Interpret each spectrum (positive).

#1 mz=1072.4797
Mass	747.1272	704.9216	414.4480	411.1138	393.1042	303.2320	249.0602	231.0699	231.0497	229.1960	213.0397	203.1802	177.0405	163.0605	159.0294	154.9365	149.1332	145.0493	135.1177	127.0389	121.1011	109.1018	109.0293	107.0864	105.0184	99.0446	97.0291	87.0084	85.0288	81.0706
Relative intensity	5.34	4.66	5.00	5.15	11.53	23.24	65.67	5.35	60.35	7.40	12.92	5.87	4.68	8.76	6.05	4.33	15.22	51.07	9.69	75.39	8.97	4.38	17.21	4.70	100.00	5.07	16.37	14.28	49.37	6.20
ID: By mass alone: 149.1332 C11H17+, 135.1177 C10H15+, 121.1011 C9H13+, 109.0293 C6H5O2+, 105.0184 C3H5O4+, 99.0446 C5H7O2+, 97.0291 C5H5O2+, 87.0084 C3H3O3+, 85.0288 C4H5O2+, 81.0706 C6H9+. tR 5.9 min.

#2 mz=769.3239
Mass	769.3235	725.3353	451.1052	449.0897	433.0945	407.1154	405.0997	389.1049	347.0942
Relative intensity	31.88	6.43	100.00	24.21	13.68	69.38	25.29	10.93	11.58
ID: C35H54NaO17+; most likely C35H54O17 as [M+Na]+. No structure assigned. Confidence 0.83. tR 6.0 min.
Peaks: 769.3235: C35H54NaO17+ precursor; 725.3353: C34H54NaO15+; 451.1052: C15H24NaO14+; 449.0897: C15H22NaO14+; 433.0945: C15H22NaO13+; 407.1154: C14H24NaO12+; 405.0997: C14H22NaO12+; 389.1049: C14H22NaO11+; 347.0942: C12H20NaO10+

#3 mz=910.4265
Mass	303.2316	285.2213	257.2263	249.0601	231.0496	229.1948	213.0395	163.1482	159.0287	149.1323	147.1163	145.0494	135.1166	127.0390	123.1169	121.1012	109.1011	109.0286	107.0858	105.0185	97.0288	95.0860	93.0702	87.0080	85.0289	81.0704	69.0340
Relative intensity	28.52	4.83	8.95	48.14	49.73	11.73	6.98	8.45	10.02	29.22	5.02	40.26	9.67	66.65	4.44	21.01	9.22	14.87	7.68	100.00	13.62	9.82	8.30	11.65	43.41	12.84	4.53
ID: Ion formula probably C41H68NO21+. Confidence 0.70. tR 6.0 min.
Peaks: 303.2316: C20H31O2+; 285.2213: C20H29O+; 257.2263: C19H29+; 249.0601: C9H13O8+; 231.0496: C9H11O7+; 229.1948: C17H25+; 213.0395: C9H9O6+; 163.1482: C12H19+; 159.0287: C6H7O5+; 149.1323: C11H17+; 147.1163: C11H15+; 145.0494: C6H9O4+; 135.1166: C10H15+; 127.0390: C6H7O3+; 123.1169: C9H15+; 121.1012: C9H13+; 109.1011: C8H13+; 109.0286: C6H5O2+; 107.0858: C8H11+; 105.0185: C3H5O4+; 97.0288: C5H5O2+; 95.0860: C7H11+; 93.0702: C7H9+; 87.0080: C3H3O3+; 85.0289: C4H5O2+; 81.0704: C6H9+; 69.0340: C4H5O+

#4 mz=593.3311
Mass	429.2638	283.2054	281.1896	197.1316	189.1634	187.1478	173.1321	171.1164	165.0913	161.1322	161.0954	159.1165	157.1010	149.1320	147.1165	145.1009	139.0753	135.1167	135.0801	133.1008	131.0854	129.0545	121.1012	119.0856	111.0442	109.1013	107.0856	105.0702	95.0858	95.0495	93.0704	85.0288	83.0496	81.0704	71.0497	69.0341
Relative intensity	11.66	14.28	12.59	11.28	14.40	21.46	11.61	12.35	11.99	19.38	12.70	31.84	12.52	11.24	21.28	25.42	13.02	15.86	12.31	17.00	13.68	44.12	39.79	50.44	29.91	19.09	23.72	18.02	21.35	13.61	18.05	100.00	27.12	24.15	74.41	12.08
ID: Ion formula probably C32H49O10+. Confidence 0.89. tR 6.0 min.
Peaks: 429.2638: C26H37O5+; 283.2054: C20H27O+; 281.1896: C20H25O+; 197.1316: C15H17+; 189.1634: C14H21+; 187.1478: C14H19+; 173.1321: C13H17+; 171.1164: C13H15+; 165.0913: C10H13O2+; 161.1322: C12H17+; 161.0954: C11H13O+; 159.1165: C12H15+; 157.1010: C12H13+; 149.1320: C11H17+; 147.1165: C11H15+; 145.1009: C11H13+; 139.0753: C8H11O2+; 135.1167: C10H15+; 135.0801: C9H11O+; 133.1008: C10H13+; 131.0854: C10H11+; 129.0545: C6H9O3+; 121.1012: C9H13+; 119.0856: C9H11+; 111.0442: C6H7O2+; 109.1013: C8H13+; 107.0856: C8H11+; 105.0702: C8H9+; 95.0858: C7H11+; 95.0495: C6H7O+; 93.0704: C7H9+; 85.0288: C4H5O2+; 83.0496: C5H7O+; 81.0704: C6H9+; 71.0497: C4H7O+; 69.0341: C4H5O+

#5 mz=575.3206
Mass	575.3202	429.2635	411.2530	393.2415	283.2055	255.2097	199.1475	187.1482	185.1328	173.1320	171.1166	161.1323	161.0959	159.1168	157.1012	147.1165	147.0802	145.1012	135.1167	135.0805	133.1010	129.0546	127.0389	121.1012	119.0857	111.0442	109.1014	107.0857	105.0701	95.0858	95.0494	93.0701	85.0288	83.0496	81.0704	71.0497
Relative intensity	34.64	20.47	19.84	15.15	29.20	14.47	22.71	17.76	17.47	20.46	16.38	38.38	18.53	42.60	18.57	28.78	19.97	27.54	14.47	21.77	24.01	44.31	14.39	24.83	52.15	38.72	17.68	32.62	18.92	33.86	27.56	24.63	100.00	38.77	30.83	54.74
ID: Ion formula probably C32H47O9+. Confidence 0.81. tR 6.0 min.
Peaks: 575.3202: C32H47O9+ precursor; 429.2635: C26H37O5+; 411.2530: C26H35O4+; 393.2415: C26H33O3+; 283.2055: C20H27O+; 255.2097: C19H27+; 199.1475: C15H19+; 187.1482: C14H19+; 185.1328: C14H17+; 173.1320: C13H17+; 171.1166: C13H15+; 161.1323: C12H17+; 161.0959: C11H13O+; 159.1168: C12H15+; 157.1012: C12H13+; 147.1165: C11H15+; 147.0802: C10H11O+; 145.1012: C11H13+; 135.1167: C10H15+; 135.0805: C9H11O+; 133.1010: C10H13+; 129.0546: C6H9O3+; 127.0389: C6H7O3+; 121.1012: C9H13+; 119.0857: C9H11+; 111.0442: C6H7O2+; 109.1014: C8H13+; 107.0857: C8H11+; 105.0701: C8H9+; 95.0858: C7H11+; 95.0494: C6H7O+; 93.0701: C7H9+; 85.0288: C4H5O2+; 83.0496: C5H7O+; 81.0704: C6H9+; 71.0497: C4H7O+

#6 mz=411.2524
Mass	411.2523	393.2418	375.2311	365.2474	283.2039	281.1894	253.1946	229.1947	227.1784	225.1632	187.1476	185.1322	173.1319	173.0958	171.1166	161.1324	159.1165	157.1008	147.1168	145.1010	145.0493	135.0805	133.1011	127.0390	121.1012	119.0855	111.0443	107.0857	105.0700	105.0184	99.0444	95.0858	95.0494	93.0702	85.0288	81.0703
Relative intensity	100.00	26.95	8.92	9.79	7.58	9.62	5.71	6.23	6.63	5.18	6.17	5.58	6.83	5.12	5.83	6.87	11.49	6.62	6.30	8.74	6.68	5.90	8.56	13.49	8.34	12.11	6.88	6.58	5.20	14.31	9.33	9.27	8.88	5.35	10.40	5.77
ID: Losses from the precursor: H2O to 393.2418, 2 H2O to 375.2311, CH2O2 to 365.2474. Formula candidates: C26H35O4+ (score 0.74, explains 96%); C19H40O7P+ (score 0.17, explains 100%). Under C26H35O4+: peaks explained: 393.2418 C26H33O3+, 375.2311 C26H31O2+, 365.2474 C25H33O2+, 281.1894 C20H25O+, 253.1946 C19H25+, 229.1947 C17H25+, 225.1632 C17H21+, 187.1476 C14H19+, 185.1322 C14H17+, 173.1319 C13H17+, 173.0958 C12H13O+, 171.1166 C13H15+, 161.1324 C12H17+, 159.1165 C12H15+, 157.1008 C12H13+, 147.1168 C11H15+, 145.1010 C11H13+, 145.0493 C6H9O4+, 135.0805 C9H11O+, 133.1011 C10H13+, 127.0390 C6H7O3+, 121.1012 C9H13+, 119.0855 C9H11+, 111.0443 C6H7O2+, 107.0857 C8H11+, 105.0700 C8H9+, 105.0184 C3H5O4+, 99.0444 C5H7O2+, 95.0858 C7H11+, 95.0494 C6H7O+, 93.0702 C7H9+, 85.0288 C4H5O2+, 81.0703 C6H9+. tR 6.0 min.

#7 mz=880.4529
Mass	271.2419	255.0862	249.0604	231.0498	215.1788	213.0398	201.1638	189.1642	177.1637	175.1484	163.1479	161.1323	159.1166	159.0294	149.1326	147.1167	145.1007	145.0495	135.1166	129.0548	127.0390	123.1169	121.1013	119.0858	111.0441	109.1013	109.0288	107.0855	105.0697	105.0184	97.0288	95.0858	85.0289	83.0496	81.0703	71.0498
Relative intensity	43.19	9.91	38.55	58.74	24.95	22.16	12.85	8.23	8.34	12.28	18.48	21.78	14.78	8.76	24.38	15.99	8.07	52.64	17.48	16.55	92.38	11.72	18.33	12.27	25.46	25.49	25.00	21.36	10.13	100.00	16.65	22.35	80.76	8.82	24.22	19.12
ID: [M+NH4]+ of C41H66O19; probably MalonylHexsose + Hexsose-deoxyHexose + C20H32, C=CC(C)(CCC=C(C)CCC=C(C)CCC=C(C)COC1OC(COC(=O)CC(=O)O)C(O)C(O)C1O)OC1OC(CO)C(OC2OC(C)C(O)C(O)C2O)C(O)C1O or a near isomer. Confidence 0.70. tR 6.5 min.
Peaks: 271.2419: C20H31+; 255.0862: C12H15O6+; 249.0604: C9H13O8+; 231.0498: C9H11O7+; 215.1788: C16H23+; 213.0398: C9H9O6+; 201.1638: C15H21+; 189.1642: C14H21+; 177.1637: C13H21+; 175.1484: C13H19+; 163.1479: C12H19+; 161.1323: C12H17+; 159.1166: C12H15+; 159.0294: C6H7O5+; 149.1326: C11H17+; 147.1167: C11H15+; 145.1007: C11H13+; 145.0495: C6H9O4+; 135.1166: C10H15+; 129.0548: C6H9O3+; 127.0390: C6H7O3+; 123.1169: C9H15+; 121.1013: C9H13+; 119.0858: C9H11+; 111.0441: C6H7O2+; 109.1013: C8H13+; 109.0288: C6H5O2+; 107.0855: C8H11+; 105.0697: C8H9+; 105.0184: C3H5O4+; 97.0288: C5H5O2+; 95.0858: C7H11+; 85.0289: C4H5O2+; 83.0496: C5H7O+; 81.0703: C6H9+; 71.0498: C4H7O+

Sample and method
Species: Capsicum annuum
Instrument: Orbitrap Fusion
Setting: botanical garden, adult live plants
Material: flower
Dataset: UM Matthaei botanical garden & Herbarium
Tags: Plant peptides
